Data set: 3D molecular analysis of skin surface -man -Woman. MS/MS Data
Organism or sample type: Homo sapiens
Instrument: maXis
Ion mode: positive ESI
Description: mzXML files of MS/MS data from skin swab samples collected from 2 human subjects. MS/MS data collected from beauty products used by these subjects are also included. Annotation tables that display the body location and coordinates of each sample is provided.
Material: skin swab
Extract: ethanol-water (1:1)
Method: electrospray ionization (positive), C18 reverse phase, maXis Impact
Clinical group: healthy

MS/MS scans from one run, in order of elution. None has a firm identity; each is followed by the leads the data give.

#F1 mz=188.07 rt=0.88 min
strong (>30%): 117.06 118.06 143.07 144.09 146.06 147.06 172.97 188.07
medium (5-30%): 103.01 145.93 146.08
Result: Tentative composition C11H10NO2+.

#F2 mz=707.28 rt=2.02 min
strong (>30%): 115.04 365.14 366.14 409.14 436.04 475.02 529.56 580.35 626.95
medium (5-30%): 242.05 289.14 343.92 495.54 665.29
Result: Tentatively Di(propylene glycol) dibenzoate, CC(COCC(C)OC(=O)c1ccccc1)OC(=O)c1ccccc1 or a related isomer (C20H22O5, [2M+Na]+). Another ion of the same compound would help confirm this. (p = 0.54)

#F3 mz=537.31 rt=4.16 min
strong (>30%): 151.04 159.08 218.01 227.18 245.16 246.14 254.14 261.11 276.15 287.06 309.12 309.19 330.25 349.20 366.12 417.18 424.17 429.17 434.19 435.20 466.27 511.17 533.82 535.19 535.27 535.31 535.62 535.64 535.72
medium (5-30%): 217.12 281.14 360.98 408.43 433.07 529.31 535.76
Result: Tentative composition C27H46NaO9+. The call may need more than this one scan.

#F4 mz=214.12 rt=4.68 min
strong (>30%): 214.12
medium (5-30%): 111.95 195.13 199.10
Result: The ion is C12H17NNaO+. Another ion of the same compound would help confirm this.

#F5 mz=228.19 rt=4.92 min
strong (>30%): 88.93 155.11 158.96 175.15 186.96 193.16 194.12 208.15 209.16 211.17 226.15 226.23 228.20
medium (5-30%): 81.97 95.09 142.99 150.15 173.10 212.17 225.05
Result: Tentative composition C13H26NO2+. A better scan would help confirm this.

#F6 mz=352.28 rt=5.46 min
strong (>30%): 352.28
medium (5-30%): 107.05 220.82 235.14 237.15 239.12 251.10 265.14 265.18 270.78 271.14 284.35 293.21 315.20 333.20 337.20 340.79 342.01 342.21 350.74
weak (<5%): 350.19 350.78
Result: Tentative composition C19H39NNaO3+. Another ion of the same compound would help confirm this.

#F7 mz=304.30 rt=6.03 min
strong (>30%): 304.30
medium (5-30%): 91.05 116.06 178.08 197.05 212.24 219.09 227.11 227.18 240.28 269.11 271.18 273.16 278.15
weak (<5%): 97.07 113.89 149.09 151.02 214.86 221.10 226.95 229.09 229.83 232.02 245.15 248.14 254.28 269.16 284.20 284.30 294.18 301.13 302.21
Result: Tentatively Benzododecinium, CCCCCCCCCCCC[N+](C)(C)Cc1ccccc1 or a related isomer (C21H38N, [M]+).

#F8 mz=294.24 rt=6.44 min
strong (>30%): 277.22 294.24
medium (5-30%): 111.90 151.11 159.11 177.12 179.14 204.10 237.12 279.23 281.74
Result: Tentative composition C16H33NNaO2+. Another ion of the same compound would help confirm this.

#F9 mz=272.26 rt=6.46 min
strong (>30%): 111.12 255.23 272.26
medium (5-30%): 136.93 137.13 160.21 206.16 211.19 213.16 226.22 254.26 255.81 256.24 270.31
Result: Tentative composition C16H34NO2+. A better scan would help confirm this.

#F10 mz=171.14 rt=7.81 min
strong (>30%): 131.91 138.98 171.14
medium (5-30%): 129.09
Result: Tentative composition C10H19O2+. May be an in-source fragment.

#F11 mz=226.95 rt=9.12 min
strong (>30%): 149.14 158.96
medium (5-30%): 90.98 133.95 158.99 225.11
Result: Likely inorganic or metal-containing ion. (p = 0.65)

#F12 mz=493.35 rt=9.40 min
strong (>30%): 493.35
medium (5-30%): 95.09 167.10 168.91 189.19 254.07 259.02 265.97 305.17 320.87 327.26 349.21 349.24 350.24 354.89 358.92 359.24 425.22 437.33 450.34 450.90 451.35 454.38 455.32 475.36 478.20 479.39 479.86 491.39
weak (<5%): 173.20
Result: Tentative composition C27H50NaO6+. Another ion of the same compound would help confirm this.

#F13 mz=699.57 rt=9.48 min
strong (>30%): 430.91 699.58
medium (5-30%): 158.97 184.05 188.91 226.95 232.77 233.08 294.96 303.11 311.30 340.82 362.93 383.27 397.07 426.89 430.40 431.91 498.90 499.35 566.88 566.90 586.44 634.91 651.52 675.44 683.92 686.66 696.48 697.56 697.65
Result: Likely inorganic or metal-containing ion. (p = 0.65)

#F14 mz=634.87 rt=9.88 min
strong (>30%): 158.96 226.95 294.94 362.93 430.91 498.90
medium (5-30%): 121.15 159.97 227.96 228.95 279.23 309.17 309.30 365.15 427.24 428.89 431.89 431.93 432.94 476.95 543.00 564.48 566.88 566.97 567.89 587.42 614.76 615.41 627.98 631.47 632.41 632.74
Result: Likely inorganic or metal-containing ion. (p = 0.65)

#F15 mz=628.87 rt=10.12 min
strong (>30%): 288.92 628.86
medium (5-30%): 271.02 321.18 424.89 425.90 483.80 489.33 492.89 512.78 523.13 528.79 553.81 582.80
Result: Likely inorganic or metal-containing ion. (p = 0.65)
